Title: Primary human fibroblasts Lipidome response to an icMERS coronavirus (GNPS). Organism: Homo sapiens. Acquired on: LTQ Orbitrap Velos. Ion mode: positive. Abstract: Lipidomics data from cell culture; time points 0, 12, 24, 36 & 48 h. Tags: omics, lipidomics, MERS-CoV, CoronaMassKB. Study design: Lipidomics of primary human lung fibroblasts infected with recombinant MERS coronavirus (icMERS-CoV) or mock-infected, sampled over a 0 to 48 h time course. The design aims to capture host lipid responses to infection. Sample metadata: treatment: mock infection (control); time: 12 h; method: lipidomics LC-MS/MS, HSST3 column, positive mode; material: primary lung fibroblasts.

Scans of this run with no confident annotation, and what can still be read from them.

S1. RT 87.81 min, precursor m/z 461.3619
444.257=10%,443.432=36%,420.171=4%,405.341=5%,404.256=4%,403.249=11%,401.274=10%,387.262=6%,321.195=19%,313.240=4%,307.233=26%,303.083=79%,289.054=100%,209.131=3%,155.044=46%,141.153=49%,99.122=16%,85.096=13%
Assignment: Ion formula probably C29H49O4+. This scan alone may not settle the call. Some main peaks are unassigned, so the spectrum may be mixed.

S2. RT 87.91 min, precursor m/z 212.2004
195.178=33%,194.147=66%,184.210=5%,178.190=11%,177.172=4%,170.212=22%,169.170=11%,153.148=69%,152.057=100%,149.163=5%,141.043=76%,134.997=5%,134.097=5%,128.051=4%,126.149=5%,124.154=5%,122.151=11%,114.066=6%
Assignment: Ion formula probably C13H26NO+. Some main peaks are unassigned, so the spectrum may be mixed.

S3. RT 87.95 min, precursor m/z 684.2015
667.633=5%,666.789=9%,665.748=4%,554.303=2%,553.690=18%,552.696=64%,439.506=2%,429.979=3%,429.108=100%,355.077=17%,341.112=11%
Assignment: Reads as siloxane background ion. This scan alone may not settle the call.

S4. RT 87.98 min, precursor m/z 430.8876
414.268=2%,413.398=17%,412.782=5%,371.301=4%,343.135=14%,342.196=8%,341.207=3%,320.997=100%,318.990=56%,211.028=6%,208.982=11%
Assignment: Reads as inorganic or metal-containing ion. This scan alone may not settle the call.

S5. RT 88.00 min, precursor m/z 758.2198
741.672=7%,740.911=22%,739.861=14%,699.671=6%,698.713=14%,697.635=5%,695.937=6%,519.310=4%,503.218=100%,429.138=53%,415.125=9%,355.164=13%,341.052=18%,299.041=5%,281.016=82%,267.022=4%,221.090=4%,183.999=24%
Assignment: Reads as siloxane background ion. This scan alone may not settle the call.

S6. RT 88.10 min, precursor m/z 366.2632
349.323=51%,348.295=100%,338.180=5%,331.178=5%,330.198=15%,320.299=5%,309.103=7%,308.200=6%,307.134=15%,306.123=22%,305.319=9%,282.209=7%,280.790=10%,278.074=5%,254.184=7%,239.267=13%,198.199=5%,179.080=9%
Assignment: Ion formula probably C21H36NO4+. This scan alone may not settle the call. Some main peaks are unassigned, so the spectrum may be mixed.

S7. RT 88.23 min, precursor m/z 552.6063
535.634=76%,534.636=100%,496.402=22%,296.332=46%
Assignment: Ion formula probably C37H78NO+.

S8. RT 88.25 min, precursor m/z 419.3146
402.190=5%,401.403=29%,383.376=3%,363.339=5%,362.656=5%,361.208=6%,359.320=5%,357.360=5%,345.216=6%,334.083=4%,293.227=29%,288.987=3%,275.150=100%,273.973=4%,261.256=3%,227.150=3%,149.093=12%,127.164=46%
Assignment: Ion formula probably C26H43O4+. This scan alone may not settle the call. Some main peaks are unassigned, so the spectrum may be mixed.

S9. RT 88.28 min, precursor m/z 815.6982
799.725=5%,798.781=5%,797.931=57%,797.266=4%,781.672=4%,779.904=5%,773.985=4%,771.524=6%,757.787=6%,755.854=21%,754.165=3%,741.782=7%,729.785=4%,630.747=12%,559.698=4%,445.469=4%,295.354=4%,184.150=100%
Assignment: Ion formula probably C47H96N2O6P+. This scan alone may not settle the call. Some main peaks are unassigned, so the spectrum may be mixed.

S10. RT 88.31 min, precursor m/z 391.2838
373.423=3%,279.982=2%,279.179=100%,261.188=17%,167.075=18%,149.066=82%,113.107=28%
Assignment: Ion formula probably C24H39O4+. This scan alone may not settle the call. Some main peaks are unassigned, so the spectrum may be mixed.

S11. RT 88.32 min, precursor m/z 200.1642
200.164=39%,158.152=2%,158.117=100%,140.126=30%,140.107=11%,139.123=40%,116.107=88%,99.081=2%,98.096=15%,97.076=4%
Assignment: C11H22NO2+; most likely C11H21NO2 as [M+H]+. No structure assigned.
Peaks:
- 200.164 precursor
- 158.117 C8H16NO2+ (loss of C3H6)
- 140.107 C8H14NO+ (loss of C3H8O)
- 116.107 C6H14NO+ (loss of C5H8O)
- 98.096 C6H12N+ (loss of C5H10O2)

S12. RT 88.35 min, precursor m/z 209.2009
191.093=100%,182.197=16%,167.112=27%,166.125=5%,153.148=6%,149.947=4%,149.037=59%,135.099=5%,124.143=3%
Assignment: The ion is C13H25N2+. This scan alone may not settle the call. Some main peaks are unassigned, so the spectrum may be mixed.

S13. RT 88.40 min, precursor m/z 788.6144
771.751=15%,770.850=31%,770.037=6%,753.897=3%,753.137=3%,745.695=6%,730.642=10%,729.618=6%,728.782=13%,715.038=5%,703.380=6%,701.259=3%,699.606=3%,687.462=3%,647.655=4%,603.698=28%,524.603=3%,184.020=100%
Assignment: Ion formula probably C44H87NO8P+.

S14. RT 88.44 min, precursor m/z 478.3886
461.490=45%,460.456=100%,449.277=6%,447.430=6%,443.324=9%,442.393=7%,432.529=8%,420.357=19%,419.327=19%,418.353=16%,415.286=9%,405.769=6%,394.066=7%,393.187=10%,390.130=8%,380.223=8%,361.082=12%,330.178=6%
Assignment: Ion formula probably C29H52NO4+.

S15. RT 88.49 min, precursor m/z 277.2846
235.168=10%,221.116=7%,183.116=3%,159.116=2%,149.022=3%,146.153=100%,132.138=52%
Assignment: Low-mass fragments fit 146.153 C8H20NO+, 132.138 C7H18NO+.
